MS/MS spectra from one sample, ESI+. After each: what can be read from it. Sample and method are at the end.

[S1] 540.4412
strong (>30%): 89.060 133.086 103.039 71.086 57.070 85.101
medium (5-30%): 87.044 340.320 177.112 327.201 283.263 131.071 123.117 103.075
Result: By mass alone: 133.086 C6H13O3+, 131.071 C6H11O3+, 123.117 C9H15+, 103.075 C5H11O2+, 103.039 C4H7O3+, 89.060 C4H9O2+, 87.044 C4H7O2+, 85.101 C6H13+, 71.086 C5H11+, 57.070 C4H9+. Commonly read as 133.086 (polyethylene glycol unit), 89.060 (polyethylene glycol unit), though other structures fit. No confident formula. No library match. RT 7.4 min.

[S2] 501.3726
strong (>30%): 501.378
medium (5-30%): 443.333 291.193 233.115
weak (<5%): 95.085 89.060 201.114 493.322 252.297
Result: By mass alone: 95.085 C7H11+, 89.060 C4H9O2+. Commonly read as 89.060 (polyethylene glycol unit), though other structures fit. No confident formula. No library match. RT 7.5 min.

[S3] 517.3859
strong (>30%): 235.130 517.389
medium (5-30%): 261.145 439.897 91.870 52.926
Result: Best ion formula, uncertain: C30H54NaO5+. RT 9.1 min.
Peaks:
- 235.130: C12H20NaO3+
- 261.145: C14H22NaO3+
- 517.389: C30H54NaO5+ (precursor)

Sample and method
Source given for the study: environmental samples
MS platform: Q Exactive
Method: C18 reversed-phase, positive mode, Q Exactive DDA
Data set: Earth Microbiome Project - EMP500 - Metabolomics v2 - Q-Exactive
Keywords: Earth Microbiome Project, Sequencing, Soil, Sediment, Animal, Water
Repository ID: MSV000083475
